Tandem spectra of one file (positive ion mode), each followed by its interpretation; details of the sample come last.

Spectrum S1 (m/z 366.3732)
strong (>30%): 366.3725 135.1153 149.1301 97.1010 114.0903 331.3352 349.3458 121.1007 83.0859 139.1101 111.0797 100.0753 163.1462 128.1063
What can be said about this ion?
A weak lead: FA 24:1 amide, C24H47NO, [M+H]+. Observed at 10.3 min.
Peak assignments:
366.3725 = C24H48NO+ (precursor)
349.3458 = C24H45O+
331.3352 = C24H43+
163.1462 = C12H19+
139.1101 = C9H15O+
135.1153 = C10H15+
128.1063 = C7H14NO+
121.1007 = C9H13+
114.0903 = C6H12NO+
111.0797 = C7H11O+
100.0753 = C5H10NO+
97.1010 = C7H13+
83.0859 = C6H11+

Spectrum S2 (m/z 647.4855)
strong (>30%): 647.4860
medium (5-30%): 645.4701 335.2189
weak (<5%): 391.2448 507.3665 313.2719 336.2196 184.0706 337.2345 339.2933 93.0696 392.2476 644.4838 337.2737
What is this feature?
Ion formula probably C37H68NaO7+. A better scan would help confirm this. Observed at 10.4 min.
Peak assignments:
647.4860 = C37H68NaO7+ (precursor)
507.3665 = C30H51O6+
391.2448 = C21H36NaO5+
313.2719 = C19H37O3+
93.0696 = C7H9+

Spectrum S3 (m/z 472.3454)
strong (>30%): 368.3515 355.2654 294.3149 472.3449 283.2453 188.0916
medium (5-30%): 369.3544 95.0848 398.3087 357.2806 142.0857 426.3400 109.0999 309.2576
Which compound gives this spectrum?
Formula candidates: C26H50NO4S+, score 0.81. If right, neutral C26H49NO4S, [M+H]+. Assuming C26H50NO4S+: peaks explained: 368.3515 C23H46NO2+, 357.2806 C21H41O2S+, 355.2654 C21H39O2S+, 294.3149 C20H40N+, 283.2453 C18H35S+, 188.0916 C8H14NO4+, 142.0857 C7H12NO2+, 109.0999 C8H13+, 95.0848 C7H11+. Observed at 10.4 min.

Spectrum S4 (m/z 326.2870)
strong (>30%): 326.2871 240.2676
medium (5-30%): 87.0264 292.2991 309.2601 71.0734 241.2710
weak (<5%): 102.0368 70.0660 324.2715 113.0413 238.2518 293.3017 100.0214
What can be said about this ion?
Ion C20H40NS+, likely [M+H]+ of C20H39NS; structure open. Observed at 10.5 min.
Structure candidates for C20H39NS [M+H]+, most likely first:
4-ethyl-2-pentadecyl-2,5-dihydro-1,3-thiazole, CCCCCCCCCCCCCCCC1N=C(CC)CS1, p=23%
CCCCCCCCCCCCCCCC1N=C(C)C(C)S1 (in silico), p=12%
something else, p=65%
Peak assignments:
326.2871 = C20H40NS+ (precursor)
309.2601 = C20H37S+
292.2991 = C20H38N+
240.2676 = C16H34N+
238.2518 = C16H32N+
113.0413 = C6H9S+
102.0368 = C4H8NS+
100.0214 = C4H6NS+
87.0264 = C4H7S+

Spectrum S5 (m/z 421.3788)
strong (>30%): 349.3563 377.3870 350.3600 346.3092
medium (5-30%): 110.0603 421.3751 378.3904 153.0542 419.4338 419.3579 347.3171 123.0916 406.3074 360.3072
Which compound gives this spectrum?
Ion formula probably C26H49N2O2+. Observed at 10.5 min.
Peak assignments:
421.3751 = C26H49N2O2+ (precursor)
377.3870 = C25H49N2+
349.3563 = C23H45N2+
346.3092 = C23H40NO+
123.0916 = C7H11N2+
110.0603 = C6H8NO+

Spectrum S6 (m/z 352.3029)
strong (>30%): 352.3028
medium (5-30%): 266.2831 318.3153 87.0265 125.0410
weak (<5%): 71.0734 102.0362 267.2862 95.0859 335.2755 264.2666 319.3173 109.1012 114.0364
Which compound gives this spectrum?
Small ions: 109.1012 C8H13+. Formula candidates: C22H42NS+, score 0.48. Observed at 10.5 min.

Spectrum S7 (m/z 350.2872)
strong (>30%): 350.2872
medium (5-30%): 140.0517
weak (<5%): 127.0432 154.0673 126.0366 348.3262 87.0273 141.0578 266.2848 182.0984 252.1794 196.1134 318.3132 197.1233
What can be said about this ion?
Ion formula probably C22H40NS+. Likely class: Azoles. Observed at 10.6 min.
Structure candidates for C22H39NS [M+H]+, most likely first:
CCCCCCCCC=CCCCCCCCc1nc(C)c(C)s1 (in silico), p=10%
CCCCCCCCC=CCCCCCCCc1nc(CC)cs1 (in silico), p=4%
something else, p=86%
Peak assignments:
350.2872 = C22H40NS+ (precursor)
318.3132 = C22H40N+
196.1134 = C11H18NS+
182.0984 = C10H16NS+
154.0673 = C8H12NS+
140.0517 = C7H10NS+
126.0366 = C6H8NS+

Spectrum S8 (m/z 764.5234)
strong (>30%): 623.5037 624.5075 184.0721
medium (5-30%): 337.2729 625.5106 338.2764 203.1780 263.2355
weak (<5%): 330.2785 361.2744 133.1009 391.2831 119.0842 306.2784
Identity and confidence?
The ion is C43H75NO8P+. Likely class: Glycerophospholipids. Observed at 10.6 min.
Peak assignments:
624.5075 = C37H71NO4P+
337.2729 = C21H37O3+
330.2785 = C22H36NO+
263.2355 = C18H31O+
203.1780 = C15H23+
184.0721 = C5H15NO4P+

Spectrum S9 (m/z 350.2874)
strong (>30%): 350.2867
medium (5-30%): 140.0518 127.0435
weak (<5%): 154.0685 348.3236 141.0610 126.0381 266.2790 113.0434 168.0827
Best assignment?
Ion formula probably C22H40NS+. Likely class: Azoles. Observed at 10.6 min.
Structure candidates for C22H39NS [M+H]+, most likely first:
CCCCCCCCC=CCCCCCCCc1nc(C)c(C)s1 (in silico), p=10%
CCCCCCCCC=CCCCCCCCc1nc(CC)cs1 (in silico), p=4%
something else, p=86%
Peak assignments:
350.2867 = C22H40NS+ (precursor)
168.0827 = C9H14NS+
154.0685 = C8H12NS+
140.0518 = C7H10NS+

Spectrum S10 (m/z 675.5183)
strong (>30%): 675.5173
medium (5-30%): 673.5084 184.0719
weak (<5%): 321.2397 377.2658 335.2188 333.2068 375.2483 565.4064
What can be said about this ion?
Ion formula probably C39H72NaO7+. This ion alone may not settle the call. Observed at 10.7 min.

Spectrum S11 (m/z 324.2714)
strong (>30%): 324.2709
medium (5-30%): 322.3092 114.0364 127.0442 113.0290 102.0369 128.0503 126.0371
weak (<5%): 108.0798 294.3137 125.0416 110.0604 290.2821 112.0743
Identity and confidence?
Mass differences fit H2S to 290.2821. Small ions: 108.0798 C7H10N+. Observed at 10.7 min.

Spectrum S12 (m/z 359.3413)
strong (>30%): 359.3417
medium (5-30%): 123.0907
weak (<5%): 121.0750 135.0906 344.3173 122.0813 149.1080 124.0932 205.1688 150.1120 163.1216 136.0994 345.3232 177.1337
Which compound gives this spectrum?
Formula candidates: C24H43N2+, score 0.71. Assuming C24H43N2+: fragments: 205.1688 C13H21N2+, 163.1216 C10H15N2+, 135.0906 C8H11N2+, 123.0907 C7H11N2+, 121.0750 C7H9N2+. Observed at 10.7 min.

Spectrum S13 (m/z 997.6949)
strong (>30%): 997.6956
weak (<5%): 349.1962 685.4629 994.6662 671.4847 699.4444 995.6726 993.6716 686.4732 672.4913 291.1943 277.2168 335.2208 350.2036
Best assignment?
Ion formula probably C57H98NaO12+. Observed at 10.7 min.
Peak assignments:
997.6956 = C57H98NaO12+ (precursor)
699.4444 = C41H63O9+
686.4732 = C41H66O8+•
349.1962 = C18H30NaO5+
335.2208 = C20H31O4+
291.1943 = C18H27O3+

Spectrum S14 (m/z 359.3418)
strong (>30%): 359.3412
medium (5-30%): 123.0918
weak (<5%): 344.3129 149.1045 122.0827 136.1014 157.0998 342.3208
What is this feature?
Formula candidates: C24H43N2+, score 0.57. If right, neutral C24H42N2, [M+H]+. Assuming C24H43N2+: main product ions: 157.0998 C12H13+, 123.0918 C7H11N2+. Observed at 10.8 min.

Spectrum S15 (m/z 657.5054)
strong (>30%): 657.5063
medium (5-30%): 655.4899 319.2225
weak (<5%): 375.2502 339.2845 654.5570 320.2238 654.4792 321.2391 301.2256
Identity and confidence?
The ion is C39H70NaO6+. Observed at 10.8 min.

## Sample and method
Source given for the study: food metagenome
Mass spectrometer: maXis
Material: food
Method: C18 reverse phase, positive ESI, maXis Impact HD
Extract: ethanol-water
Title: GFOP - Food - Plate1-26;28
